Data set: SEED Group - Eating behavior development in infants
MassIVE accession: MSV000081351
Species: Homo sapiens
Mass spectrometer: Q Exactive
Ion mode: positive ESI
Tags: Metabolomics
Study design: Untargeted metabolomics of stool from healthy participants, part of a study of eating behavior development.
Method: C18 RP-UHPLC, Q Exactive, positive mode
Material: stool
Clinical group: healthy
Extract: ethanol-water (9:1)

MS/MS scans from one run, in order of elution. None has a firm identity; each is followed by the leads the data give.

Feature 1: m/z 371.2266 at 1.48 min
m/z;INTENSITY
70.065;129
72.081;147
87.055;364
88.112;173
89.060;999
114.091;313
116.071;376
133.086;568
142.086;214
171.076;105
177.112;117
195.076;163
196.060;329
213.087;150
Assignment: Small ions: 171.076 C7H11N2O3+, 142.086 C7H12NO2+, 116.071 C5H10NO2+, 114.091 C6H12NO+, 89.060 C4H9O2+, 88.112 C5H14N+, 87.055 C3H7N2O+, 72.081 C4H10N+, 70.065 C4H8N+. Possible markers: 89.060 (polyethylene glycol unit).

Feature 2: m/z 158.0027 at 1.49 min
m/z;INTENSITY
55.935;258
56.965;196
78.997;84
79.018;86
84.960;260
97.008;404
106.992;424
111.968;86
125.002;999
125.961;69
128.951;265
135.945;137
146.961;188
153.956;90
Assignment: Small ions: 79.018 C5H3O+.

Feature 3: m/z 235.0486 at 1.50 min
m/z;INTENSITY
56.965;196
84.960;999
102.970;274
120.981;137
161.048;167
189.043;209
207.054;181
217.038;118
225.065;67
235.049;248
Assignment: Probably not a sample metabolite as such: calcium adduct ion, CaC7H15O6+. (p = 0.77)

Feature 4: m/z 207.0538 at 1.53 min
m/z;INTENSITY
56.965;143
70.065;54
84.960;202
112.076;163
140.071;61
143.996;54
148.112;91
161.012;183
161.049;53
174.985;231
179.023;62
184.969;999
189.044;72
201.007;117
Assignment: Probably not a sample metabolite as such: calcium adduct ion, CaC6H15O5+. (p = 0.53)

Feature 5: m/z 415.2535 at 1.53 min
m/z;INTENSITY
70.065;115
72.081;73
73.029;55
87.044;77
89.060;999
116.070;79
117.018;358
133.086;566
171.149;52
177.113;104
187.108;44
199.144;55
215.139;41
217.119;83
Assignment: Small ions: 117.018 C4H5O4+, 116.070 C5H10NO2+, 89.060 C4H9O2+, 87.044 C4H7O2+, 73.029 C3H5O2+, 72.081 C4H10N+, 70.065 C4H8N+. Possible markers: 89.060 (polyethylene glycol unit).

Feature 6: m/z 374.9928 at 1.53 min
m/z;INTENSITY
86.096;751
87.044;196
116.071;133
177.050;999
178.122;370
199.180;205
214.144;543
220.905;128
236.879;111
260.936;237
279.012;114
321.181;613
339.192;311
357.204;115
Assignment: Small ions: 116.071 C5H10NO2+, 87.044 C4H7O2+, 86.096 C5H12N+. Possible markers: 86.096 (leucine or isoleucine immonium).

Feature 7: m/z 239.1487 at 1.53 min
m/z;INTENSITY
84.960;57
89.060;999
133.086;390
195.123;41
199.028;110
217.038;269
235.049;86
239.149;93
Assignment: [M+H]+ of C10H22O6, probably pentaethylene glycol, OCCOCCOCCOCCOCCO. Class: Organooxygen compounds. (p = 0.82).
Assigned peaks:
- m/z 239.149 C10H23O6+ precursor
- m/z 195.123 C8H19O5+ loss of C2H4O
- m/z 89.060 C4H9O2+ (piece *CCOCCO)
Candidates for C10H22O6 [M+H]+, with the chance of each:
- 82% pentaethylene glycol, OCCOCCOCCOCCOCCO
- 18% something else

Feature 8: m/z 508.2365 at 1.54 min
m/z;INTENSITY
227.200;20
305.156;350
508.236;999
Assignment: Ion C20H39NNaO12+, likely [M+Na]+ of C20H39NO12; structure open. A better scan would help confirm this. (p = 0.77).
Assigned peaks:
- m/z 508.236 C20H39NNaO12+ precursor
- m/z 305.156 C12H26NaO7+
- m/z 227.200 C14H27O2+
Candidates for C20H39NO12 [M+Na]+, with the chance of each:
- 17% CC(=O)NC1C(OCCOCCOCCOCCOCCOCCO)OC(CO)C(O)C1O (in silico)
- 83% something else

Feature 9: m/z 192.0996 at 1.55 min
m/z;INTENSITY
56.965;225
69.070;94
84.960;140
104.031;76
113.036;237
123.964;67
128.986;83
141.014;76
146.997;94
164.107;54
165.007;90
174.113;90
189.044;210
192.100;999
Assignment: Ion formula probably C9H15NNaO2+. Another ion of the same compound would help confirm this.

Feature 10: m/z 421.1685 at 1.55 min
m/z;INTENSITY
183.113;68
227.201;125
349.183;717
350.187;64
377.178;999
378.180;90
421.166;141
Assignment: Ion C16H30NaO11+, likely [M+Na]+ of C16H30O11; structure open. (p = 0.78).
Assigned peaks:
- m/z 421.166 C16H30NaO11+ precursor
- m/z 377.178 C15H30NaO9+ loss of CO2
- m/z 349.183 C14H30NaO8+ loss of C2O3
Candidates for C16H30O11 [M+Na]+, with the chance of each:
- 20% O=C(O)C(=O)OCCOCCOCCOCCOCCOCCOCCO (in silico)
- 80% something else

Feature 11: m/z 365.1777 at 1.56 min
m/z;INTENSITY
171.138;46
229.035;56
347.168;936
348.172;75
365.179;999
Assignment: Losses from the precursor: H2O to 347.168.

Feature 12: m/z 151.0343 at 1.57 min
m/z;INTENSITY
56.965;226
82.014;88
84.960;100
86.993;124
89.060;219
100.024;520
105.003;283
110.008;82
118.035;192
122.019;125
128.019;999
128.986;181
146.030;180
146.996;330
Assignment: No confident match or formula.

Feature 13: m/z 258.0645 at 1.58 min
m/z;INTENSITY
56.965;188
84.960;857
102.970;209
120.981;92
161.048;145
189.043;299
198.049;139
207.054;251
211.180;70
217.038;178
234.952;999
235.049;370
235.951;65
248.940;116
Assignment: Probably not a sample metabolite as such: calcium adduct ion, CaC9H16NO5+. (p = 0.54)

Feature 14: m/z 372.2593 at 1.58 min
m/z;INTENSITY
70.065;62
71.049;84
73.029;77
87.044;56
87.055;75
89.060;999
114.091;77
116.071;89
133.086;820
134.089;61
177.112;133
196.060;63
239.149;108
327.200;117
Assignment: Ion C16H38NO8+, likely [M+NH4]+ of C16H34O8; structure open. (p = 0.83).
Assigned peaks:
- m/z 327.200 C14H31O8+ loss of C2H7N
- m/z 239.149 C10H23O6+
- m/z 177.112 C8H17O4+
- m/z 89.060 C4H9O2+
- m/z 87.044 C4H7O2+
- m/z 73.029 C3H5O2+
- m/z 71.049 C4H7O+
Candidates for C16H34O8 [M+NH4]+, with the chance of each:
- 30% CCOCCOCCOCCOCCOCCOCCOCCO
- 5% CCC(O)COCCOCCOCCOCCOCCOCCO
- 65% something else

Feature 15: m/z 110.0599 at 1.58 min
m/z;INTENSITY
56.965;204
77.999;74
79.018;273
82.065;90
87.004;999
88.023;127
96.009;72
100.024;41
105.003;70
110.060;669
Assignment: The ion is C6H8NO+. May be an in-source fragment. Much of the strong signal is not assigned to this ion.

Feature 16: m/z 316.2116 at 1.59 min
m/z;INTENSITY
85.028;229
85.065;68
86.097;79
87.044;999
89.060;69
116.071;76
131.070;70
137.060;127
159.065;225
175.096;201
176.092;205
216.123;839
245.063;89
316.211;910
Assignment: Ion C16H30NO5+, likely [M+H]+ of C16H29NO5; structure open. A better scan would help confirm this. (p = 0.70).
Assigned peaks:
- m/z 316.211 C16H30NO5+ precursor
- m/z 216.123 C10H18NO4+
- m/z 176.092 C7H14NO4+
- m/z 175.096 C8H15O4+
- m/z 159.065 C7H11O4+
- m/z 137.060 C8H9O2+
- m/z 131.070 C6H11O3+
- m/z 116.071 C5H10NO2+
- m/z 89.060 C4H9O2+
- m/z 87.044 C4H7O2+
- m/z 86.097 C5H12N+
- m/z 85.065 C5H9O+
- m/z 85.028 C4H5O2+

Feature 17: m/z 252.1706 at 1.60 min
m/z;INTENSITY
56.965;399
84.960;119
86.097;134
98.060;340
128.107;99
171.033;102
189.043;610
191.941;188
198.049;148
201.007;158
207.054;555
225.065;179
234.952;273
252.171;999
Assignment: Ion formula probably C13H22N3O2+. Another ion of the same compound would help confirm this. Much of the strong signal is not assigned to this ion.

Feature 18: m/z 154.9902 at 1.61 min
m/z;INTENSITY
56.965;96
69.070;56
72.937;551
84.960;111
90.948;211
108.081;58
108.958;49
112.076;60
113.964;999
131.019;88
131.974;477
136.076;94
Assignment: Reads as inorganic or metal-containing ion. (p = 0.80)

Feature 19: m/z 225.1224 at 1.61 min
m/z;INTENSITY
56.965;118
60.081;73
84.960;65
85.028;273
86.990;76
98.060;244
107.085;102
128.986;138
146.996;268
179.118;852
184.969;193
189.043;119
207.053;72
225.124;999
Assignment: Ion formula probably C11H17N2O3+. A better scan would help confirm this. (p = 0.84).
Assigned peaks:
- m/z 225.124 C11H17N2O3+ precursor
- m/z 179.118 C10H15N2O+ loss of CH2O2
- m/z 107.085 C8H11+
- m/z 98.060 C5H8NO+
- m/z 85.028 C4H5O2+
- m/z 60.081 C3H10N+

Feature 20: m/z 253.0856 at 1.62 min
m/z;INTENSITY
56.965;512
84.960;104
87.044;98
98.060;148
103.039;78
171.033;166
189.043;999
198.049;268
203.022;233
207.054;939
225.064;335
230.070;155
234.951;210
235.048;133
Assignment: Probably not a sample metabolite as such: calcium adduct ion, CaC10H17N2O3+. (p = 0.61)

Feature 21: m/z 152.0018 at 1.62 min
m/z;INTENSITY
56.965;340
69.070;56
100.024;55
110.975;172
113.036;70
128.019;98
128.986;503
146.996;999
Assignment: Reads as metal adduct ion. (p = 0.70)

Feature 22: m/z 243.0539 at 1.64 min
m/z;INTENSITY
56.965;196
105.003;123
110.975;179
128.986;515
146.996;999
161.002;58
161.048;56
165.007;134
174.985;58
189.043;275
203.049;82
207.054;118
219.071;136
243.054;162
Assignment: Losses from the precursor: C6H6 to 165.007. Formula candidates: C8H11N4O3S+ 0.71. Top candidate: [M+H]+ of C8H10N4O3S. Assuming C8H11N4O3S+: main product ions: 203.049 C7H11N2O3S+, 189.043 C5H9N4O2S+, 161.048 C4H9N4OS+, 161.002 C4H5N2O3S+.

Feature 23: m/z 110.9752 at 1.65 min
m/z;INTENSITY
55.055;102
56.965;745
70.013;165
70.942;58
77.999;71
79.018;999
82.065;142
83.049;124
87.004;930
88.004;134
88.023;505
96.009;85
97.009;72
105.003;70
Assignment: No confident match or formula.

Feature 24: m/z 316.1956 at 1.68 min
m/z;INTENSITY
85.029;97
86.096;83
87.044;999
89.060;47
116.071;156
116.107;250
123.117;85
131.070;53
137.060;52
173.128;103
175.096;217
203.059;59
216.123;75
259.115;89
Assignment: Small ions: 173.128 C8H17N2O2+, 131.070 C6H11O3+, 123.117 C9H15+, 116.107 C6H14NO+, 116.071 C5H10NO2+, 87.044 C4H7O2+, 86.096 C5H12N+, 85.029 C4H5O2+.

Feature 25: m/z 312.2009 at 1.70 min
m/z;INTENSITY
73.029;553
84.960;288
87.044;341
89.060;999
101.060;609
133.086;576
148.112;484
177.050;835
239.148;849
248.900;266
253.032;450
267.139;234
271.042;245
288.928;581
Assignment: The ion is C13H30NO7+. A better scan would help confirm this. (p = 0.95).
Assigned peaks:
- m/z 239.148 C10H23O6+ loss of C3H7NO
- m/z 101.060 C5H9O2+
- m/z 89.060 C4H9O2+
- m/z 87.044 C4H7O2+
- m/z 73.029 C3H5O2+

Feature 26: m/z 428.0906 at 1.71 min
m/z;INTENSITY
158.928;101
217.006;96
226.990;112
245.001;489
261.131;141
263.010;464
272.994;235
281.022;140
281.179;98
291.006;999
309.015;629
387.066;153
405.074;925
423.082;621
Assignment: Not annotated.

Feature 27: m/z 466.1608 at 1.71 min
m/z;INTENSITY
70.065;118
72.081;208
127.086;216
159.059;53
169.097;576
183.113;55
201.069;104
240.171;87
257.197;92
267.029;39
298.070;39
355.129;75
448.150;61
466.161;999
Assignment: Losses from the precursor: H2O to 448.150. Small ions: 169.097 C8H13N2O2+, 127.086 C6H11N2O+, 72.081 C4H10N+, 70.065 C4H8N+. Possible markers: 70.065 (proline immonium). Formula candidates: C19H29N3NaO7S+ 0.12.

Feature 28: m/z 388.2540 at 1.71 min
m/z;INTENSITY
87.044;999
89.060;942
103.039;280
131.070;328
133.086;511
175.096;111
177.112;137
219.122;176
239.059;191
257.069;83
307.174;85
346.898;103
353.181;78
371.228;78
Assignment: Tentatively Octaethylene glycol, OCCOCCOCCOCCOCCOCCOCCOCCO (C16H34O9, [M+NH4]+). (p = 0.60).
Assigned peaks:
- m/z 371.228 C16H35O9+ loss of NH3
- m/z 307.174 C14H27O7+ loss of C2H11NO2
- m/z 177.112 C8H17O4+
- m/z 175.096 C8H15O4+
- m/z 131.070 C6H11O3+
- m/z 103.039 C4H7O3+
- m/z 89.060 C4H9O2+
- m/z 87.044 C4H7O2+
Candidates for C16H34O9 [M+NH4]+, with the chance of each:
- 60% Octaethylene glycol, OCCOCCOCCOCCOCCOCCOCCOCCO
- 40% something else

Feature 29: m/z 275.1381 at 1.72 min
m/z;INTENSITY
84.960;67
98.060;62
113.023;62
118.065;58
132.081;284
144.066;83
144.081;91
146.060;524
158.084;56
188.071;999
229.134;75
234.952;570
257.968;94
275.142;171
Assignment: Tentatively 3-(1H-indol-3-yl)-2-(2-methylpropanamido)propanoic acid, CC(C)C(=O)NC(Cc1c[nH]c2ccccc12)C(=O)O or a related isomer (C15H18N2O3, [M+H]+). (p = 0.52).
Assigned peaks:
- m/z 275.142 C15H19N2O3+ precursor
- m/z 229.134 C14H17N2O+ loss of CH2O2
- m/z 188.071 C11H10NO2+ loss of C4H9NO
- m/z 146.060 C9H8NO+
- m/z 144.081 C10H10N+
- m/z 144.066 C6H10NO3+
- m/z 132.081 C9H10N+
- m/z 118.065 C8H8N+
- m/z 113.023 C5H5O3+
- m/z 98.060 C5H8NO+
